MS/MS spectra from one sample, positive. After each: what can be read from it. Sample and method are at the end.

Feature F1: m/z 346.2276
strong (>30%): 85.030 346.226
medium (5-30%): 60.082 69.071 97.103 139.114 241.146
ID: Ion formula probably C17H32NO6+. A better scan would help confirm this. RT 4.3 min.
Assigned peaks: 346.226 = C17H32NO6+ (precursor) | 139.114 = C9H15O+ | 97.103 = C7H13+ | 85.030 = C4H5O2+ | 69.071 = C5H9+ | 60.082 = C3H10N+

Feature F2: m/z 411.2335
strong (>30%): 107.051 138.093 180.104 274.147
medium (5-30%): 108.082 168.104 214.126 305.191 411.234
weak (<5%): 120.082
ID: Likely formula C24H30N2O4 ([M+H]+, ion C24H31N2O4+). A better scan would help confirm this. RT 4.4 min.
Assigned peaks: 305.191 = C22H25O+ | 180.104 = C10H14NO2+ | 168.104 = C9H14NO2+ | 138.093 = C8H12NO+ | 120.082 = C8H10N+ | 108.082 = C7H10N+ | 107.051 = C7H7O+

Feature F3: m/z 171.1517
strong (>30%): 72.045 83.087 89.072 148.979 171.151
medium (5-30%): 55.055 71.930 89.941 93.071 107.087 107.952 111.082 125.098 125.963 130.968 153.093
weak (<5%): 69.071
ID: By mass alone: 89.072 C3H9N2O+, 83.087 C6H11+, 72.045 C3H6NO+, 69.071 C5H9+, 55.055 C4H7+. RT 4.5 min.

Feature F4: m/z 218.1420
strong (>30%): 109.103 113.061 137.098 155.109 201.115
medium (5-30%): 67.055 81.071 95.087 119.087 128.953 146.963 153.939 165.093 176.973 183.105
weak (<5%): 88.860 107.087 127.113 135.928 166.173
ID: The ion is C10H20NO4+. A better scan would help confirm this. RT 4.6 min.

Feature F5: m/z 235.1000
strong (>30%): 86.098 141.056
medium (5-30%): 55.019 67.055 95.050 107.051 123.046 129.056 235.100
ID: By mass alone: 67.055 C5H7+, 55.019 C3H3O+. RT 4.4 min.

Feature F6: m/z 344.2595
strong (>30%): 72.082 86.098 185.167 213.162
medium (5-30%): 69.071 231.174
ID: By mass alone: 86.098 C5H12N+, 72.082 C4H10N+, 69.071 C5H9+. RT 4.3 min.

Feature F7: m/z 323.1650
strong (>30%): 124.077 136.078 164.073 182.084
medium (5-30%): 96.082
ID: Ion formula probably C16H23N2O5+. A better scan would help confirm this. Some main peaks are unassigned, so the spectrum may be mixed. RT 4.3 min.

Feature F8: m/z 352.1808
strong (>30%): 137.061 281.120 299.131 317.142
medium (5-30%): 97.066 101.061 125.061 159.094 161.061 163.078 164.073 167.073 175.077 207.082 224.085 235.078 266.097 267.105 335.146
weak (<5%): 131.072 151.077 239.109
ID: Losses from the precursor: H2O + NH3 to 317.142. By mass alone: 125.061 C7H9O2+. Tentative formulas, best first: C15H30NO6S+ (score 0.17, explains 93%). RT 4.4 min.

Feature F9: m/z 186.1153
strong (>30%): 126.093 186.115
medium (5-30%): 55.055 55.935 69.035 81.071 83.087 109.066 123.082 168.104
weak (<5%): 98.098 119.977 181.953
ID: Likely formula C9H15NO3 ([M+H]+, ion C9H16NO3+). A better scan would help confirm this. RT 4.3 min.
Assigned peaks: 126.093 = C7H12NO+ (loss of C2H4O2) | 123.082 = C8H11O+ (loss of CH5NO2) | 109.066 = C7H9O+ (loss of C2H7NO2) | 98.098 = C6H12N+ (loss of C3H4O3) | 83.087 = C6H11+ | 81.071 = C6H9+ | 69.035 = C4H5O+ | 55.055 = C4H7+

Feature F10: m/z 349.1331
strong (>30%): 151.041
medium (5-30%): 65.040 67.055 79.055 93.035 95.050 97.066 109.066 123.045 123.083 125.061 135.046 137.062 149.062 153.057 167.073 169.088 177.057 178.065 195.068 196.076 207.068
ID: Ion formula probably C18H21O7+. A better scan would help confirm this. Some main peaks are unassigned, so the spectrum may be mixed. RT 4.3 min.

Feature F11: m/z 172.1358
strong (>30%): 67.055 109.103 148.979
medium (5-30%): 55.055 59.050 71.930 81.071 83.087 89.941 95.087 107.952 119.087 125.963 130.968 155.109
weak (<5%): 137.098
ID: Likely formula C9H14O2 ([M+NH4]+, ion C9H18NO2+). A better scan would help confirm this. RT 4.3 min.
Assigned peaks: 137.098 = C9H13O+ (loss of H2O + NH3) | 119.087 = C9H11+ (loss of 2 H2O + NH3) | 109.103 = C8H13+ (loss of CH5NO2) | 95.087 = C7H11+ (loss of C2H7NO2) | 83.087 = C6H11+ (loss of C3H7NO2) | 81.071 = C6H9+ (loss of C3H9NO2) | 67.055 = C5H7+ | 59.050 = C3H7O+ | 55.055 = C4H7+

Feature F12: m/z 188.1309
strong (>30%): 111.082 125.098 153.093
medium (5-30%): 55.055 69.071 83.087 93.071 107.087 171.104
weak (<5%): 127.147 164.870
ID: Ion formula probably C9H18NO3+. A better scan would help confirm this. RT 4.4 min.
Assigned peaks: 153.093 = C9H13O2+ (loss of H2O + NH3) | 125.098 = C8H13O+ (loss of CH5NO2) | 111.082 = C7H11O+ (loss of C2H7NO2) | 107.087 = C8H11+ (loss of CH7NO3) | 93.071 = C7H9+ (loss of C2H9NO3) | 83.087 = C6H11+ | 69.071 = C5H9+ | 55.055 = C4H7+

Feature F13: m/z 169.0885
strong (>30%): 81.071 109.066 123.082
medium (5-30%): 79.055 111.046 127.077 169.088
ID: Likely formula C9H12O3 ([M+H]+, ion C9H13O3+). A better scan would help confirm this. RT 4.4 min.
Assigned peaks: 127.077 = C7H11O2+ (loss of C2H2O) | 123.082 = C8H11O+ (loss of CH2O2) | 111.046 = C6H7O2+ (loss of C3H6O) | 109.066 = C7H9O+ (loss of C2H4O2) | 81.071 = C6H9+ (loss of C3H4O3) | 79.055 = C6H7+ (loss of C3H6O3)
Chance of each structure for C9H12O3 [M+H]+: 3-methyl-2-(3-oxobutyl)-2H-furan-5-one, CC(=O)CCC1OC(=O)C=C1C 0.22 | 3,5-dimethyl-5-(2-oxopropyl)furan-2-one, CC(=O)CC1(C)C=C(C)C(=O)O1 0.12 | CC(=O)CCC1=C(C)COC1=O (in silico) 0.04 | none of these 0.62

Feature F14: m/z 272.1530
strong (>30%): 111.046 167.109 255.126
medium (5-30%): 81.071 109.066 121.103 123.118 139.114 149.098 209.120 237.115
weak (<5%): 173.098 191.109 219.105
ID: Ion formula probably C13H22NO5+. A better scan would help confirm this. RT 4.5 min.
Assigned peaks: 255.126 = C13H19O5+ (loss of NH3) | 237.115 = C13H17O4+ (loss of H2O + NH3) | 209.120 = C12H17O3+ (loss of CH5NO2) | 149.098 = C10H13O+ | 139.114 = C9H15O+ | 123.118 = C9H15+ | 121.103 = C9H13+ | 111.046 = C6H7O2+ | 109.066 = C7H9O+ | 81.071 = C6H9+

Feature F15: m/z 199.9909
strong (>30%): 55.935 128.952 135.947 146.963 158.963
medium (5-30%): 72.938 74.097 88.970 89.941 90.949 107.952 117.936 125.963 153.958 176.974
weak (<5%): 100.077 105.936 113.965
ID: Likely inorganic or metal-containing ion. RT 4.6 min.

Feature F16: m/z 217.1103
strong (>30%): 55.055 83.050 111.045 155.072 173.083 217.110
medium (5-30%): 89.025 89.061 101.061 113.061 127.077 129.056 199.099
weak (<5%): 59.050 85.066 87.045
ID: Ion formula probably C10H17O5+. A better scan would help confirm this. RT 4.5 min.
Assigned peaks: 217.110 = C10H17O5+ (precursor) | 173.083 = C8H13O4+ (loss of C2H4O) | 155.072 = C8H11O3+ (loss of C2H6O2) | 129.056 = C6H9O3+ (loss of C4H8O2) | 127.077 = C7H11O2+ (loss of C3H6O3) | 113.061 = C6H9O2+ | 111.045 = C6H7O2+ | 101.061 = C5H9O2+ | 89.061 = C4H9O2+ | 89.025 = C3H5O3+ | 87.045 = C4H7O2+ | 85.066 = C5H9O+ | 83.050 = C5H7O+ | 59.050 = C3H7O+ | 55.055 = C4H7+
Chance of each structure for C10H16O5 [M+H]+: Lactone G (AA-DEG), O=C1CCCCC(=O)OCCOCCO1 0.39 | none of these 0.61

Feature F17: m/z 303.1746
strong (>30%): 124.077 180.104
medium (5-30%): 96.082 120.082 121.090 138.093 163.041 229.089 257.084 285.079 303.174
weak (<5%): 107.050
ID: By mass alone: 124.077 C7H10NO+, 96.082 C6H10N+. Tentative formulas, best first: C14H27N2O3S+ (score 0.27, explains 81%). RT 4.6 min.

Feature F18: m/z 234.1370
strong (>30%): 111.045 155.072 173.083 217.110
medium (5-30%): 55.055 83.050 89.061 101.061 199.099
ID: Ion formula probably C10H20NO5+. A better scan would help confirm this. RT 4.5 min.

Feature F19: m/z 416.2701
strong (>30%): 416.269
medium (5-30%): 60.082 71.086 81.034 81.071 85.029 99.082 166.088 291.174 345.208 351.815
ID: Likely formula C21H37NO7 ([M+H]+, ion C21H38NO7+). A better scan would help confirm this. RT 4.5 min.
Assigned peaks: 416.269 = C21H38NO7+ (precursor) | 345.208 = C21H29O4+ (loss of H9NO3) | 166.088 = C9H12NO2+ | 99.082 = C6H11O+ | 85.029 = C4H5O2+ | 81.071 = C6H9+ | 81.034 = C5H5O+ | 71.086 = C5H11+ | 60.082 = C3H10N+

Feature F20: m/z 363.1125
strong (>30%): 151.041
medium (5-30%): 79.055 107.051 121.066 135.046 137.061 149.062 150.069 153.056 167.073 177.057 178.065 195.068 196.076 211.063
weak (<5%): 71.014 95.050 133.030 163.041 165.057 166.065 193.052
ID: Likely formula C18H18O8 ([M+H]+, ion C18H19O8+). RT 4.4 min.
Assigned peaks: 211.063 = C10H11O5+ | 177.057 = C10H9O3+ | 165.057 = C9H9O3+ | 163.041 = C9H7O3+ | 153.056 = C8H9O3+ | 151.041 = C8H7O3+ | 149.062 = C9H9O2+ | 137.061 = C8H9O2+ | 135.046 = C8H7O2+ | 133.030 = C8H5O2+ | 121.066 = C8H9O+ | 107.051 = C7H7O+ | 95.050 = C6H7O+ | 79.055 = C6H7+ | 71.014 = C3H3O2+
Chance of each structure for C18H18O8 [M+H]+: COc1cc(C(=O)C(CO)Oc2ccc(C(=O)O)cc2OC)ccc1O (in silico) 0.18 | none of these 0.82

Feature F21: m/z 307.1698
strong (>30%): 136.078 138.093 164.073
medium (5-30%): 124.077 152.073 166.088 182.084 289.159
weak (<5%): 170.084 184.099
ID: Ion formula probably C16H23N2O4+. A better scan would help confirm this. RT 4.5 min.
Assigned peaks: 164.073 = C9H10NO2+ | 152.073 = C8H10NO2+ | 138.093 = C8H12NO+ | 136.078 = C8H10NO+ | 124.077 = C7H10NO+

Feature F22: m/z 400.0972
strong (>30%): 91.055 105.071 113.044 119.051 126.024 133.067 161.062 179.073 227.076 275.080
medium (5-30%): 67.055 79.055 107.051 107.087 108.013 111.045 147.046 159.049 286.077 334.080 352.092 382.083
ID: Ion formula probably C18H19NNaO8+. This ion alone may not settle the call. RT 4.6 min.
Assigned peaks: 161.062 = C10H9O2+ | 147.046 = C9H7O2+ | 133.067 = C9H9O+ | 119.051 = C8H7O+ | 111.045 = C6H7O2+ | 107.087 = C8H11+ | 107.051 = C7H7O+ | 105.071 = C8H9+ | 91.055 = C7H7+ | 79.055 = C6H7+ | 67.055 = C5H7+

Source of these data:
Sample origin: Mus musculus
MS platform: Q Exactive
Data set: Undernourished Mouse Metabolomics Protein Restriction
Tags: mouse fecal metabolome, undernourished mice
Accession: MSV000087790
